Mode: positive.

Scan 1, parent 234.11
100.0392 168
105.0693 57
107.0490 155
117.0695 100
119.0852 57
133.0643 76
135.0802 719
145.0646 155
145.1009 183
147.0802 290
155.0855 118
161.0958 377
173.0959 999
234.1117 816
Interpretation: By mass alone: 135.0802 C9H11O+, 119.0852 C9H11+, 107.0490 C7H7O+, 105.0693 C8H9+, 100.0392 C4H6NO2+. Eluted at 8.1 min.

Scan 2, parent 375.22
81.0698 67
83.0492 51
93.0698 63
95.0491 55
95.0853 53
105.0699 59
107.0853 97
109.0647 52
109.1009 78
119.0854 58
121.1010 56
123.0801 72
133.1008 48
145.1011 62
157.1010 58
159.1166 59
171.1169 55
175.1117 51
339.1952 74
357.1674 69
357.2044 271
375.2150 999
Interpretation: By mass alone: 123.0801 C8H11O+, 109.1009 C8H13+, 107.0853 C8H11+, 93.0698 C7H9+, 81.0698 C6H9+. Eluted at 8.2 min.

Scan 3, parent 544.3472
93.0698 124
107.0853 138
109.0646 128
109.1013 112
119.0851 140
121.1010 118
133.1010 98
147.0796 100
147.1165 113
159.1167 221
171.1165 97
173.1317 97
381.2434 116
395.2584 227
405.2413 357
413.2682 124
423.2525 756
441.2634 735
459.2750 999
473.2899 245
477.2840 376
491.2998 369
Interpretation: By mass alone: 159.1167 C12H15+, 119.0851 C9H11+, 109.0646 C7H9O+, 107.0853 C8H11+, 93.0698 C7H9+. Eluted at 8.7 min.

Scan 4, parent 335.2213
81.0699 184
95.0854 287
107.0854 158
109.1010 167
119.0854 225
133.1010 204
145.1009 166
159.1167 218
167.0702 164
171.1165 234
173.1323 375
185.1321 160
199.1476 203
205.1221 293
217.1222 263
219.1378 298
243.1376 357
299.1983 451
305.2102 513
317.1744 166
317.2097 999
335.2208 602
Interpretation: By mass alone: 173.1323 C13H17+, 171.1165 C13H15+, 159.1167 C12H15+, 119.0854 C9H11+, 95.0854 C7H11+. Eluted at 8.0 min.

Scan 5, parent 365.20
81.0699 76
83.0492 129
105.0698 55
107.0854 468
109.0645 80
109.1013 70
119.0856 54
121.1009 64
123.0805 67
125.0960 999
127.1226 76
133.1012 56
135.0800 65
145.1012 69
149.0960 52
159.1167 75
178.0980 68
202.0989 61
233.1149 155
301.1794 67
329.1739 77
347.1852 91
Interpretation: Reads as calcium adduct ion (CaC16H36NO3Cl+). This scan alone may not settle the call. Confidence 0.62. Eluted at 8.3 min.

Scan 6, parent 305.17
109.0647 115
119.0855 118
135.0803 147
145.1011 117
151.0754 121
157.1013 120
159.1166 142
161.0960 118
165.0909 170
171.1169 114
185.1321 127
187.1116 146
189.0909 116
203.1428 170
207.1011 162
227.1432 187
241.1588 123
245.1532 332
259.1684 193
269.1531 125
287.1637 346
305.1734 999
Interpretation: By mass alone: 171.1169 C13H15+, 157.1013 C12H13+, 135.0803 C9H11O+, 119.0855 C9H11+, 109.0647 C7H9O+. Eluted at 7.8 min.

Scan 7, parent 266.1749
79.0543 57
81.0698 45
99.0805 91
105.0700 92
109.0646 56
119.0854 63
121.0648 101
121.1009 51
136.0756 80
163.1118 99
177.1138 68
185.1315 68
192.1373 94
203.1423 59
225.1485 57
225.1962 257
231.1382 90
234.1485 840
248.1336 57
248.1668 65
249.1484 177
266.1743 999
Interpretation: By mass alone: 163.1118 C11H15O+, 136.0756 C8H10NO+, 121.0648 C8H9O+, 105.0700 C8H9+, 99.0805 C6H11O+. Eluted at 8.4 min.

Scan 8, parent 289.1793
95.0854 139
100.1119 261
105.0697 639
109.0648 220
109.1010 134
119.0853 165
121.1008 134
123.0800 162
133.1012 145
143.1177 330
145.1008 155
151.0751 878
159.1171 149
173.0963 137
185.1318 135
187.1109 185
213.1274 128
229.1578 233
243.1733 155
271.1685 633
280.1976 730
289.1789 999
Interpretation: By mass alone: 143.1177 C7H15N2O+, 119.0853 C9H11+, 109.0648 C7H9O+, 105.0697 C8H9+, 100.1119 C6H14N+. Eluted at 8.7 min.

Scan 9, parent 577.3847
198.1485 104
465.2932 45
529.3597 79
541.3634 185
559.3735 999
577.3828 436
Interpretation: Not annotated. Eluted at 8.1 min.

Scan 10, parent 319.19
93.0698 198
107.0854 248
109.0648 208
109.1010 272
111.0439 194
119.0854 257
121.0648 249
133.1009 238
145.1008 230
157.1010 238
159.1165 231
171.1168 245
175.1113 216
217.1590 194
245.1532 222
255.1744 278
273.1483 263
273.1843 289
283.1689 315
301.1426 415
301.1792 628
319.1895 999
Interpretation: By mass alone: 171.1168 C13H15+, 121.0648 C8H9O+, 119.0854 C9H11+, 109.1010 C8H13+, 107.0854 C8H11+. Eluted at 7.8 min.

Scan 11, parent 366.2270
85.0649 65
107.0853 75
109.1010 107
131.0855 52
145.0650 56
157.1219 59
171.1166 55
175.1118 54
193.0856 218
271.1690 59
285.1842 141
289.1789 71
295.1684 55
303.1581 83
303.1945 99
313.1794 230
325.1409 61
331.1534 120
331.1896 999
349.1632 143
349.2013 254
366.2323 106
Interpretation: By mass alone: 171.1166 C13H15+, 157.1219 C9H17O2+, 109.1010 C8H13+, 107.0853 C8H11+, 85.0649 C5H9O+. Eluted at 8.3 min.

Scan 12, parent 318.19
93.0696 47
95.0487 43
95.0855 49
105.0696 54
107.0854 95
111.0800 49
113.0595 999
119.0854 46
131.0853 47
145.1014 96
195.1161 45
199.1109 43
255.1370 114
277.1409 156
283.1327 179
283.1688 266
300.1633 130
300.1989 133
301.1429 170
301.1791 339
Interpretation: By mass alone: 113.0595 C6H9O2+, 107.0854 C8H11+, 105.0696 C8H9+. Eluted at 8.6 min.

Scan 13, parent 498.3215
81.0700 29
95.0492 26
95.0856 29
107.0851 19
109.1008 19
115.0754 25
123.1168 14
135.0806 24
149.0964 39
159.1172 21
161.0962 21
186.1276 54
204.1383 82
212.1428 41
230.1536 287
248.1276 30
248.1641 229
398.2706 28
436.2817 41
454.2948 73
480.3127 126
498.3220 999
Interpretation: By mass alone: 149.0964 C10H13O+, 115.0754 C6H11O2+, 95.0856 C7H11+, 95.0492 C6H7O+, 81.0700 C6H9+. Eluted at 8.4 min.

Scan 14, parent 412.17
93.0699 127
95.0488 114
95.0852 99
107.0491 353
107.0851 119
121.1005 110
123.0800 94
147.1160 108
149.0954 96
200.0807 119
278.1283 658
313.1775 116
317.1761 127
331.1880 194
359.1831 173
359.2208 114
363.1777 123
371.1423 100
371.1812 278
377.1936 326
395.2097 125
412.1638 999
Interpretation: By mass alone: 147.1160 C11H15+, 107.0851 C8H11+, 107.0491 C7H7O+, 95.0488 C6H7O+, 93.0699 C7H9+. Eluted at 7.9 min.

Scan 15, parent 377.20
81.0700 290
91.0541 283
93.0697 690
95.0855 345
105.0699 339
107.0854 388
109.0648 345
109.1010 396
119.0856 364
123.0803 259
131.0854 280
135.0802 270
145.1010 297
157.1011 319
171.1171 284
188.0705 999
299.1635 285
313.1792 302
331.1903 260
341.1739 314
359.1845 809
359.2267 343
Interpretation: By mass alone: 119.0856 C9H11+, 109.1010 C8H13+, 107.0854 C8H11+, 95.0855 C7H11+, 93.0697 C7H9+. Eluted at 7.8 min.

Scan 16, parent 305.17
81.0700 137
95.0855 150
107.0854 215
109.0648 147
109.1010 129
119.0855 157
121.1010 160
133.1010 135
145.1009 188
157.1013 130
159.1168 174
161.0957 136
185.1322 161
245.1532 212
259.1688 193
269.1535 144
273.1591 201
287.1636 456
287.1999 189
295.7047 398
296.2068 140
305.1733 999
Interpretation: By mass alone: 159.1168 C12H15+, 119.0855 C9H11+, 109.0648 C7H9O+, 107.0854 C8H11+, 95.0855 C7H11+. Eluted at 8.5 min.

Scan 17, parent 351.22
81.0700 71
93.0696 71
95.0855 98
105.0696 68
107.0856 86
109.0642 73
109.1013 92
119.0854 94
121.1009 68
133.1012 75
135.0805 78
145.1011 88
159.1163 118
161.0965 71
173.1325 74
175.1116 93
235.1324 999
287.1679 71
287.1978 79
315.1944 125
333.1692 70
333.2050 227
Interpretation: By mass alone: 159.1163 C12H15+, 119.0854 C9H11+, 109.1013 C8H13+, 107.0856 C8H11+, 95.0855 C7H11+. Eluted at 8.6 min.

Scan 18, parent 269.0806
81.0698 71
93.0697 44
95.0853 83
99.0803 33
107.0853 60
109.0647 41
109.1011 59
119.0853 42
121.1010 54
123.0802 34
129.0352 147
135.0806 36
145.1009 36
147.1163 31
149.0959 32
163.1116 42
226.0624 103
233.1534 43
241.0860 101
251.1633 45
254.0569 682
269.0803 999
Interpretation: By mass alone: 135.0806 C9H11O+, 81.0698 C6H9+. Eluted at 7.8 min.

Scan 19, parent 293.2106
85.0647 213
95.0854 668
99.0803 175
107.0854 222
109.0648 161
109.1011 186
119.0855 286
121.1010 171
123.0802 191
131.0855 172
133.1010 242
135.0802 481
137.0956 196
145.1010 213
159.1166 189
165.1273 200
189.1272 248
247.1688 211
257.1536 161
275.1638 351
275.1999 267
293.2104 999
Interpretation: By mass alone: 135.0802 C9H11O+, 119.0855 C9H11+, 107.0854 C8H11+, 95.0854 C7H11+, 85.0647 C5H9O+. Eluted at 8.0 min.

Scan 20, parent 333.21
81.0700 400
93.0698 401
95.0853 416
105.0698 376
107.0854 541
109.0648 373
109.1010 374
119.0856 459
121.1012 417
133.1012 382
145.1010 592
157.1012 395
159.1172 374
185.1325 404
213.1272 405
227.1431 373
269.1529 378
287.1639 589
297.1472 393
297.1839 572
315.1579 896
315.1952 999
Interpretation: By mass alone: 119.0856 C9H11+, 107.0854 C8H11+, 95.0853 C7H11+, 93.0698 C7H9+, 81.0700 C6H9+. Eluted at 8.1 min.

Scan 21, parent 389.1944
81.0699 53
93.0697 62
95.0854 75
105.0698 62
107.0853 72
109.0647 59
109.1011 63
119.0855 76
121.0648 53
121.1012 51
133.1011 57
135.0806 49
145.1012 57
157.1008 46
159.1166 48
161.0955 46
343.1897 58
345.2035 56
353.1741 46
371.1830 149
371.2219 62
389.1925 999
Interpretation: By mass alone: 119.0855 C9H11+, 109.1011 C8H13+, 107.0853 C8H11+, 95.0854 C7H11+, 93.0697 C7H9+. Eluted at 8.2 min.

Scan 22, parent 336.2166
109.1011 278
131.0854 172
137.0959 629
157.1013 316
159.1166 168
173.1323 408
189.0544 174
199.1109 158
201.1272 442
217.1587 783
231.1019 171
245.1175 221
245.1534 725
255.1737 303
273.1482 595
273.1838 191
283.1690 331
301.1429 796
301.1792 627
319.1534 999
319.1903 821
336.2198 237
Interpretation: By mass alone: 173.1323 C13H17+, 157.1013 C12H13+, 137.0959 C9H13O+, 131.0854 C10H11+, 109.1011 C8H13+. Eluted at 7.8 min.
